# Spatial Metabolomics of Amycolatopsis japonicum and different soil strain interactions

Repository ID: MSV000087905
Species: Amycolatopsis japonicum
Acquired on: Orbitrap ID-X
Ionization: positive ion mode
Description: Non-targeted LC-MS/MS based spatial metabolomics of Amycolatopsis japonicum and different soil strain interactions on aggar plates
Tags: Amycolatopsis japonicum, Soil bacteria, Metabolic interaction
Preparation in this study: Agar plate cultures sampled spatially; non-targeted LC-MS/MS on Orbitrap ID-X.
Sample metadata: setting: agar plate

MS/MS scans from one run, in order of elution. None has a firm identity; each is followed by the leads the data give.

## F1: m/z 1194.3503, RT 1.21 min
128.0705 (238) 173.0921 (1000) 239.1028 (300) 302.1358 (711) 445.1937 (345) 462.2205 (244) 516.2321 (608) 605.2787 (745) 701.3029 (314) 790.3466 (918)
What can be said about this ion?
[M+H]+ of C41H65N9O28P2; a weak lead is CC(=O)NC1C(OP(=O)(O)OP(=O)(O)OCC2OC(n3ccc(=O)[nH]c3=O)C(O)C2O)OC(CO)C(O)C1OC(C)C(=O)NC(C)C(=O)NC(CCC(=O)NC(CCCC(N)C(=O)O)C(=O)NC(C)C(=O)NC(C)C(=O)O)C(=O)O or something close to it. Estimated probability 0.51.
Structure candidates for C41H65N9O28P2 [M+H]+, most likely first: CC(=O)NC1C(OP(=O)(O)OP(=O)(O)OCC2OC(n3ccc(=O)[nH]c3=O)C(O)C2O)OC(CO)C(O)C1OC(C)C(=O)NC(C)C(=O)NC(CCC(=O)NC(CCCC(N)C(=O)O)C(=O)NC(C)C(=O)NC(C)C(=O)O)C(=O)O: 41% | CC(=O)NC1C(OP(=O)(O)OP(=O)(O)OCC2OC(n3ccc(=O)[nH]c3=O)C(O)C2O)OC(CO)C(O)C1OC(C)C(=O)NC(C)C(=O)NC(CCC(=O)O)C(=O)NC(CCCC(N)C(=O)O)C(=O)NC(C)C(=O)NC(C)C(=O)O: 7% | CC(=O)NC1C(OP(=O)(O)OP(=O)(O)OCC2OC(n3ccc(=O)[nH]c3=O)C(O)C2O)OC(CO)C(O)C1OC(C)C(=O)NC(C)C(=O)NC(CCC(=O)NC(CCCC(N)C(=O)NC(C)C(=O)NC(C)C(=O)O)C(=O)O)C(=O)O: 3% | something else: 49%

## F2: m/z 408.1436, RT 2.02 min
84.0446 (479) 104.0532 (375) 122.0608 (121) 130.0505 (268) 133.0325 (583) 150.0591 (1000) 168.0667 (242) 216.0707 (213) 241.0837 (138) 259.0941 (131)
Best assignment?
Fragment formulas: 133.0325 C5H9O2S+, 130.0505 C5H8NO3+, 104.0532 C4H10NS+, 84.0446 C4H6NO+. Likely formula C15H25N3O8S ([M+H]+, ion C15H26N3O8S+). Likely class: Carboxylic acids and derivatives. Estimated probability 0.99.
Structure candidates for C15H25N3O8S [M+H]+, most likely first: gamma-Glutamyl-gamma-glutamyl-methionine, CSCCC(NC(=O)CCC(NC(=O)CCC(N)C(=O)O)C(=O)O)C(=O)O: 23% | CSCCC(NC(=O)CCC(N)C(=O)NC(CCC(=O)O)C(=O)O)C(=O)O (in silico): 3% | something else: 74%

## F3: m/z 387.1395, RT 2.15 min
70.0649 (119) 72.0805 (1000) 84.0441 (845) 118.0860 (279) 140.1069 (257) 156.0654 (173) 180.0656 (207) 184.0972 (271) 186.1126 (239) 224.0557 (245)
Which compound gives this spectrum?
Likely formula C16H22N2O9 ([M+H]+, ion C16H23N2O9+). Likely class: Carboxylic acids and derivatives. Estimated probability 0.82.

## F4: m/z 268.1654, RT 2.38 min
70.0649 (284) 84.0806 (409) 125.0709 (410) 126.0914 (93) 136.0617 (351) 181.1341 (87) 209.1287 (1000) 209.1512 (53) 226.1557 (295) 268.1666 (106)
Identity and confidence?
Tentative composition C13H22N3O3+. Likely class: Carboxylic acids and derivatives. Estimated probability 0.66.

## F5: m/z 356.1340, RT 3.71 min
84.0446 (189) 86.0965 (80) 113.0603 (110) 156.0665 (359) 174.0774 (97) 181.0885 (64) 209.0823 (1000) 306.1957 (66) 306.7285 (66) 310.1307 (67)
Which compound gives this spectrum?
Likely formula C16H21NO8 ([M+H]+, ion C16H22NO8+). Likely class: Carboxylic acids and derivatives. This scan alone may not settle the call. Estimated probability 0.85.

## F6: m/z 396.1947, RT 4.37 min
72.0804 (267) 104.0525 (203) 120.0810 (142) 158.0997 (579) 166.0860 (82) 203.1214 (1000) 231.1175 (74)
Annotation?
Fragment formulas: 203.1214 C9H19N2OS+, 158.0997 C8H16NS+, 72.0804 C4H10N+. Likely Met-Val-Phe, CSCCC(N)C(=O)NC(C(=O)NC(Cc1ccccc1)C(=O)O)C(C)C or a close isomer (C19H29N3O4S, [M+H]+). Estimated probability 0.74.
Structure candidates for C19H29N3O4S [M+H]+, most likely first: Met-Val-Phe, CSCCC(N)C(=O)NC(C(=O)NC(Cc1ccccc1)C(=O)O)C(C)C: 74% | something else: 26%

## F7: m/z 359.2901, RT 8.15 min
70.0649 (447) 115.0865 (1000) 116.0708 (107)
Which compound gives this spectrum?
Likely 3-hydroxytetradecanoyl ornithine, CCCCCCCCCCCC(O)CC(=O)NC(CCCN)C(=O)O or a close isomer (C19H38N2O4, [M+H]+). Likely class: Carboxylic acids and derivatives. Estimated probability 0.83.
Structure candidates for C19H38N2O4 [M+H]+, most likely first: 3-hydroxytetradecanoyl ornithine, CCCCCCCCCCCC(O)CC(=O)NC(CCCN)C(=O)O: 83% | something else: 17%

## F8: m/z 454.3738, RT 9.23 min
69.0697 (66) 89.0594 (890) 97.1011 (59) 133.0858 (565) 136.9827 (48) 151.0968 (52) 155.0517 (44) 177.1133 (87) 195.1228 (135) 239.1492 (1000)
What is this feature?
Main product ions: 239.1492 C10H23O6+, 195.1228 C8H19O5+, 133.0858 C6H13O3+, 97.1011 C7H13+, 89.0594 C4H9O2+, 69.0697 C5H9+. [M+NH4]+ of C23H48O7; a weak lead is CCCCCCCCCCCOCCOCCOCCOCCOCCOCCO or something close to it. Estimated probability 0.53.

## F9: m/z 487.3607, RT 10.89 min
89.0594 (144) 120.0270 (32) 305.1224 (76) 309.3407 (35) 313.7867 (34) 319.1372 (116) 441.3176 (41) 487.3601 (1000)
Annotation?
Precursor loses C2H6O to 441.3176. The ion is C25H52NaO7+. Another ion of the same compound would help confirm this.

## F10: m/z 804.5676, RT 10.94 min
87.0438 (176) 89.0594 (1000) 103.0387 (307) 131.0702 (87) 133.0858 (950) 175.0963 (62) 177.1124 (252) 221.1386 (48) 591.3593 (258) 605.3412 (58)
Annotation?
Low-mass fragments fit 133.0858 C6H13O3+, 131.0702 C6H11O3+, 103.0387 C4H7O3+, 89.0594 C4H9O2+, 87.0438 C4H7O2+.

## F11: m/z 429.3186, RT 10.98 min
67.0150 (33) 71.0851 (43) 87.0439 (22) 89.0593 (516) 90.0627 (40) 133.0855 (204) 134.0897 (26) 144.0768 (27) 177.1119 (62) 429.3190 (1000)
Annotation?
[M+Na]+ of C22H46O6; a weak lead is Laureth-5, CCCCCCCCCCCCOCCOCCOCCOCCOCCO or something close to it. Estimated probability 0.58.
Structure candidates for C22H46O6 [M+Na]+, most likely first: Laureth-5, CCCCCCCCCCCCOCCOCCOCCOCCOCCO: 58% | something else: 42%

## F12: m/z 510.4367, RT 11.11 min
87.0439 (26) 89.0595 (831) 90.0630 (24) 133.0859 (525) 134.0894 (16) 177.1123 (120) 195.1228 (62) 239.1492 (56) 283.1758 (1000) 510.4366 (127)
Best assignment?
Fragment formulas: 239.1492 C10H23O6+, 195.1228 C8H19O5+. Likely formula C27H56O7 ([M+NH4]+, ion C27H60NO7+). Estimated probability 0.96.
Structure candidates for C27H56O7 [M+NH4]+, most likely first: CCCCCCCCCCCCCCCOCCOCCOCCOCCOCCOCCO: 36% | CCCCCCCCCCCCCC(C)OCCOCCOCCOCCOCCOCCO (in silico): 7% | something else: 57%

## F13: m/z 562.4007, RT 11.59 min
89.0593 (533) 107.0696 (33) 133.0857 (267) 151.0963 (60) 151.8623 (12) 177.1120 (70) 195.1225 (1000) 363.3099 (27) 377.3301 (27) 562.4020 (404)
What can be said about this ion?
Low-mass fragments fit 151.0963 C6H15O4+, 133.0857 C6H13O3+, 89.0593 C4H9O2+.

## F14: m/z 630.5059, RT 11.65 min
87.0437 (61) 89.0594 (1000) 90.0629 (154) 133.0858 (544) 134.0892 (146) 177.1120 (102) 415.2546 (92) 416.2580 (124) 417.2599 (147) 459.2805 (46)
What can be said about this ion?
Tentative composition C32H70NO10+. The selected precursor is its M+2 isotope peak. Estimated probability 0.72.

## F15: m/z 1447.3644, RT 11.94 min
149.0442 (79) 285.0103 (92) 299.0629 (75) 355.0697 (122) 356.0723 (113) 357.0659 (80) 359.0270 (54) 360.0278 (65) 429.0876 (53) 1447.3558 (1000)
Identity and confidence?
Reads as siloxane background ion. Estimated probability 0.95.

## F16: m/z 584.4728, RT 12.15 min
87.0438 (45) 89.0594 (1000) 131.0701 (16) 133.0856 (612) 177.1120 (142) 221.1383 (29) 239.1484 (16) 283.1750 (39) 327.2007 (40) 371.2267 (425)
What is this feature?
[M+NH4]+ of C30H62O9; a weak lead is CCCCCCCCCCCCCCOCCOCCOCCOCCOCCOCCOCCOCCO or something close to it. Likely class: Organooxygen compounds. Estimated probability 0.60.
Structure candidates for C30H62O9 [M+NH4]+, most likely first: CCCCCCCCCCCCCCOCCOCCOCCOCCOCCOCCOCCOCCO: 60% | something else: 40%

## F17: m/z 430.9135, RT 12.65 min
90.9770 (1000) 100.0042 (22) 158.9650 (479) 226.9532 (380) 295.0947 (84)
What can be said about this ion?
Likely salt cluster ion: C6H6O12Na7+. Estimated probability 0.84.

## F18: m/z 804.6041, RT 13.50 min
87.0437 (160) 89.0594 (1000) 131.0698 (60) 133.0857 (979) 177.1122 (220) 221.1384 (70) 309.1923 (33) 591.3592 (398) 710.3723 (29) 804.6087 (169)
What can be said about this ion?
Peaks explained: 591.3592 C26H55O14+, 177.1122 C8H17O4+, 133.0857 C6H13O3+, 89.0594 C4H9O2+. Tentative composition C40H86NO14+. Likely class: Organooxygen compounds. Estimated probability 0.50.
Structure candidates for C40H82O14 [M+NH4]+, most likely first: CCCCCCCCCCCCCCOCCOCCOCCOCCOCCOCCOCCOCCOCCOCCOCCOCCOCCO: 42% | something else: 58%

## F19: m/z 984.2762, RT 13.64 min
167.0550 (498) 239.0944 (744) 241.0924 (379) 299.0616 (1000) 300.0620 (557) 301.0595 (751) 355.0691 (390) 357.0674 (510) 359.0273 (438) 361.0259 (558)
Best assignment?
Reads as siloxane background ion. This scan alone may not settle the call. Estimated probability 0.93.

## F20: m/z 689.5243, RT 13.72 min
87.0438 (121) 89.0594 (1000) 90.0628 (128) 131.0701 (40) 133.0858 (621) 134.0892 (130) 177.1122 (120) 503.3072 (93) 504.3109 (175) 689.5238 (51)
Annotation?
Likely formula C34H70O12 ([M+NH4]+, ion C34H74NO12+). Likely class: Organooxygen compounds. The selected precursor is its M+1 isotope peak. Estimated probability 0.76.
